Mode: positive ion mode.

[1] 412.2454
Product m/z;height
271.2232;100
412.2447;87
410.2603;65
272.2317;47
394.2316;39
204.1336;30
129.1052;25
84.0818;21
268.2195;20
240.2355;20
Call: Ion formula C18H39NO7P+; adduct and structure open. This scan alone may not settle the call. Observed at 369 s.

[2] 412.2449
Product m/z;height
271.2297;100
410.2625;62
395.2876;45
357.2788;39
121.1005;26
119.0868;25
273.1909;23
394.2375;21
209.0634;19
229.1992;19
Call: Ion formula C18H39NO7P+; adduct and structure open. This scan alone may not settle the call. Observed at 361 s.

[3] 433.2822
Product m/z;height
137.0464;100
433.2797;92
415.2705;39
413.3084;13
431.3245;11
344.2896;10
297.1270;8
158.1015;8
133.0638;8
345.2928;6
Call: Tentative formulas, best first: C23H37N4O4+ (38% of fragment height). Observed at 365 s.

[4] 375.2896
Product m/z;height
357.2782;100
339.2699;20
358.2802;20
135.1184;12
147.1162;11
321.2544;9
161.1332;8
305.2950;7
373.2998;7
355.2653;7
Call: Ion C24H39O3+, likely [M+H]+ of C24H38O3; structure open. Likely class: Steroids and steroid derivatives. Observed at 369 s.
Fragment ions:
- m/z 147.1162 C11H15+
- m/z 161.1332 C12H17+
- m/z 339.2699 C24H35O+
- m/z 357.2782 C24H37O2+

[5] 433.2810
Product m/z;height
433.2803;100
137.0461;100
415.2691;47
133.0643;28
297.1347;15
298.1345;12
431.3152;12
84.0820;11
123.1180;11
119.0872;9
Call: Tentative formulas, best first: C23H37N4O4+ (43% of fragment height). Observed at 362 s.

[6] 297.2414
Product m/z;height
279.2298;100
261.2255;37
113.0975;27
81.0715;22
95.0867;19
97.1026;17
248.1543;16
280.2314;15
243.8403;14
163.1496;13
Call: Ion formula C18H33O3+; adduct and structure open. Observed at 353 s.

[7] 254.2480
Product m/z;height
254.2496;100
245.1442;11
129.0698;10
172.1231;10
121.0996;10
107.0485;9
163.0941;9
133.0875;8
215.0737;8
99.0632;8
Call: Ion formula probably C16H32NO+. This scan alone may not settle the call. Observed at 359 s.

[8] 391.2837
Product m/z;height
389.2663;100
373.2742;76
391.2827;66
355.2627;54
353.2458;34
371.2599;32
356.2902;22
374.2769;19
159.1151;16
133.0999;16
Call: Ion formula C24H39O4+; adduct and structure open. This scan alone may not settle the call. Observed at 357 s.

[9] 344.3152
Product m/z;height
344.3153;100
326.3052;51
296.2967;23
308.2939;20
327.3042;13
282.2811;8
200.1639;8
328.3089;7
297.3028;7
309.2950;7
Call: A weak lead: Cer 20:0;O2, C20H41NO3, [M+H]+. Observed at 373 s.
Fragment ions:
- m/z 200.1639 C11H22NO2+
- m/z 282.2811 C18H36NO+
- m/z 296.2967 C19H38NO+
- m/z 308.2939 C20H38NO+
- m/z 326.3052 C20H40NO2+
- m/z 344.3153 precursor

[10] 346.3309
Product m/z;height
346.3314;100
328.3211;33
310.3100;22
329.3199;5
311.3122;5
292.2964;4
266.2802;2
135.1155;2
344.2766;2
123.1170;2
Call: Ion formula probably C20H44NO3+. This scan alone may not settle the call. Observed at 364 s.
Fragment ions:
- m/z 123.1170 C9H15+
- m/z 310.3100 C20H40NO+
- m/z 328.3211 C20H42NO2+
- m/z 346.3314 precursor

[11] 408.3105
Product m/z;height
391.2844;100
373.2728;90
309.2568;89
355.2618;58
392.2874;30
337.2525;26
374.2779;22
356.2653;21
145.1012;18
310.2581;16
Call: Tentatively 12-Ketolithocholic acid, CC(CCC(=O)O)C1CCC2C3CCC4CC(O)CCC4(C)C3CC(=O)C12C (C24H38O4, [M+NH4]+). Observed at 373 s.
Structure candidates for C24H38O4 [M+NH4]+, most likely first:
- 0.56 12-Ketolithocholic acid, CC(CCC(=O)O)C1CCC2C3CCC4CC(O)CCC4(C)C3CC(=O)C12C
- 0.07 7beta-Hydroxy-12-oxo-5beta-cholan-24-oic Acid, CC(CCC(=O)O)C1CCC2C3C(O)CC4CCCCC4(C)C3CC(=O)C12C
- 0.06 3a,7k-chenodeoxy-cholic-acid, CC(CCC(=O)O)C1CCC2C3C(=O)CC4CC(O)CCC4(C)C3CCC12C
- 0.31 other
Fragment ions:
- m/z 145.1012 C11H13+
- m/z 309.2568 C23H33+
- m/z 337.2525 C24H33O+
- m/z 373.2728 C24H37O3+
- m/z 391.2844 C24H39O4+

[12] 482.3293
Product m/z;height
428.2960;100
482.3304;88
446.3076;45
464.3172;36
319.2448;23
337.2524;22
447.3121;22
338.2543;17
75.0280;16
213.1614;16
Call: Tentatively CSCCNC(=O)CCC(C)C1CCC2C3C(O)CC4CC(O)CCC4(C)C3CC(O)C12C or a related isomer (C27H47NO4S, [M+H]+). This scan alone may not settle the call. Observed at 352 s.
Structure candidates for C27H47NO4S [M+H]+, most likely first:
- 0.37 CSCCNC(=O)CCC(C)C1CCC2C3C(O)CC4CC(O)CCC4(C)C3CC(O)C12C
- 0.11 CSCCNC(=O)CCC(C)C1CCC2C3C(O)C(O)C4CC(O)CCC4(C)C3CCC12C
- 0.52 other
Fragment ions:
- m/z 319.2448 C21H35S+
- m/z 337.2524 C24H33O+
- m/z 446.3076 C27H44NO2S+
- m/z 482.3304 precursor

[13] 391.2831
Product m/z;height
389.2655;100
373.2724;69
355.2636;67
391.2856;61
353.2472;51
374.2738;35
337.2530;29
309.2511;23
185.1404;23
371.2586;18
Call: Mass differences fit 2 H2O to 355.2636, 3 H2O to 337.2530. Observed at 360 s.

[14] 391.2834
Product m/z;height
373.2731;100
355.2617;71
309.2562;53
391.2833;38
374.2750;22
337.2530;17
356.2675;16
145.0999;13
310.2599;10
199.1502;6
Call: Ion formula C24H39O4+; adduct and structure open. This scan alone may not settle the call. Observed at 373 s.

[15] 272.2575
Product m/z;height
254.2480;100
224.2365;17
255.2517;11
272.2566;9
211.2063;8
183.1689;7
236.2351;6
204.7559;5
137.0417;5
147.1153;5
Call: Ion formula C16H34NO2+; adduct and structure open. This scan alone may not settle the call. Observed at 358 s.
Fragment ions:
- m/z 211.2063 C14H27O+
- m/z 224.2365 C15H30N+
- m/z 254.2480 C16H32NO+
- m/z 272.2566 precursor

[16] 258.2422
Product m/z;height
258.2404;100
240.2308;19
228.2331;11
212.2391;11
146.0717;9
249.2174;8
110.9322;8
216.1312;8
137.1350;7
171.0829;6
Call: Mass differences fit CH2O to 228.2331. Observed at 354 s.

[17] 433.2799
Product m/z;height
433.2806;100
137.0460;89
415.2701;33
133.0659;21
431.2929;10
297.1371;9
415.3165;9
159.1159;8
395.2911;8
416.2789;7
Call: Ion formula probably C23H37N4O4+. Observed at 363 s.
Fragment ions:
- m/z 133.0659 C9H9O+
- m/z 137.0460 C5H5N4O+
- m/z 415.2701 C23H35N4O3+
- m/z 433.2806 precursor

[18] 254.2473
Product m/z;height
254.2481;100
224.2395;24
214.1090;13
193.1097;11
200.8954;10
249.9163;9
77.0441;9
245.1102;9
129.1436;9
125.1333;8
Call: Ion formula probably C16H32NO+. This scan alone may not settle the call. Observed at 360 s.

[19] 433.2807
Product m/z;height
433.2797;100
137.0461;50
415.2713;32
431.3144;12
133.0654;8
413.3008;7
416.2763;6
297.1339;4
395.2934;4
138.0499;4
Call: Mass differences fit H2O to 415.2713. Tentative formulas, best first: C23H37N4O4+ (43% of fragment height). Observed at 358 s.

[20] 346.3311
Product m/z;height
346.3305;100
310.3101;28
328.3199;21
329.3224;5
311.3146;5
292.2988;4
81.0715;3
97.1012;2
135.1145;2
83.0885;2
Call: Ion formula probably C20H44NO3+. This scan alone may not settle the call. Observed at 361 s.
Fragment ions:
- m/z 97.1012 C7H13+
- m/z 310.3101 C20H40NO+
- m/z 328.3199 C20H42NO2+
- m/z 346.3305 precursor

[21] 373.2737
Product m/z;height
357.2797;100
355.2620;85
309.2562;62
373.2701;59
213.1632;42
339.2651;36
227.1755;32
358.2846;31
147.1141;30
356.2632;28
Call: Unassigned. Observed at 373 s.

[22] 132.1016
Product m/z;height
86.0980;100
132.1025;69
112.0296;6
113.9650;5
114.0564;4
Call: Ion formula C6H14NO2+; adduct and structure open. This scan alone may not settle the call. Observed at 371 s.

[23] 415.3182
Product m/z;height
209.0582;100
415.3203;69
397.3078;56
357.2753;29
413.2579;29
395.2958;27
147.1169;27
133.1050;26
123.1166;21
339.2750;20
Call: Ion formula C27H43O3+; adduct and structure open. This scan alone may not settle the call. Observed at 355 s.

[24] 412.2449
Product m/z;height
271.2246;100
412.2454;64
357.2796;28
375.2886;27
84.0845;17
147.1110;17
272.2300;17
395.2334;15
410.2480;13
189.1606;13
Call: Ion formula probably C18H39NO7P+. Observed at 367 s.

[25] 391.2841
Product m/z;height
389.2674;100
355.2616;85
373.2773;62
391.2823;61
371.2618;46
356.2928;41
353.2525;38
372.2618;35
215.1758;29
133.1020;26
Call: Small ions: 133.1020 C10H13+. Observed at 359 s.

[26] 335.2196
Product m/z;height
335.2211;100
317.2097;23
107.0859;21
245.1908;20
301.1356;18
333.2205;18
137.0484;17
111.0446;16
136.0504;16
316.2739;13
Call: Ion formula probably C20H31O4+. This scan alone may not settle the call. Observed at 368 s.

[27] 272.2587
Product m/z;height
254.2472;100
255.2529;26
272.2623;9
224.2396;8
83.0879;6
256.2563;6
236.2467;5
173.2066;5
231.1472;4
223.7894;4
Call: Ion formula C16H34NO2+; adduct and structure open. This scan alone may not settle the call. Observed at 361 s.
Fragment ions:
- m/z 254.2472 C16H32NO+

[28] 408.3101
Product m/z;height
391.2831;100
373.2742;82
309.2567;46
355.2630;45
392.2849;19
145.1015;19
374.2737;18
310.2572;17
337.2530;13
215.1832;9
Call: Tentatively 12-Ketolithocholic acid, CC(CCC(=O)O)C1CCC2C3CCC4CC(O)CCC4(C)C3CC(=O)C12C (C24H38O4, [M+NH4]+). Likely class: Steroids and steroid derivatives. Observed at 371 s.
Structure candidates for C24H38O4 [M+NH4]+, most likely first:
- 0.55 12-Ketolithocholic acid, CC(CCC(=O)O)C1CCC2C3CCC4CC(O)CCC4(C)C3CC(=O)C12C
- 0.07 7beta-Hydroxy-12-oxo-5beta-cholan-24-oic Acid, CC(CCC(=O)O)C1CCC2C3C(O)CC4CCCCC4(C)C3CC(=O)C12C
- 0.06 3a,7k-chenodeoxy-cholic-acid, CC(CCC(=O)O)C1CCC2C3C(=O)CC4CC(O)CCC4(C)C3CCC12C
- 0.32 other
Fragment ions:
- m/z 145.1015 C11H13+
- m/z 309.2567 C23H33+
- m/z 337.2530 C24H33O+
- m/z 355.2630 C24H35O2+
- m/z 373.2742 C24H37O3+
- m/z 391.2831 C24H39O4+

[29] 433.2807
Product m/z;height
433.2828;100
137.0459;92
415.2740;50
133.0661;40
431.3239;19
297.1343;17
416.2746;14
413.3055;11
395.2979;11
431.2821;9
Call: Unassigned. Observed at 361 s.

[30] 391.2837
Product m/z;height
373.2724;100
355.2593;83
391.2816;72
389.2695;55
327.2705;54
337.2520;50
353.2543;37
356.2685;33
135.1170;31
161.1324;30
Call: Mass differences fit CH2O2 + H2O to 327.2705. Small ions: 161.1324 C12H17+, 135.1170 C10H15+. Observed at 353 s.

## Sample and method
Sample origin: Mus musculus
Acquired on: maXis
Preparation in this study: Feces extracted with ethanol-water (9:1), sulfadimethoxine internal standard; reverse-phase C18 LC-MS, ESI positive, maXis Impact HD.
Sample metadata: extract: ethanol-water (9:1); antibiotics: none; strain: FVB; health: NASH driven HCC, TGFbrko; material: feces; treatment: high-fat diet; method: reverse phase C18, ESI positive, maXis Impact HD; time: 5 months
Title: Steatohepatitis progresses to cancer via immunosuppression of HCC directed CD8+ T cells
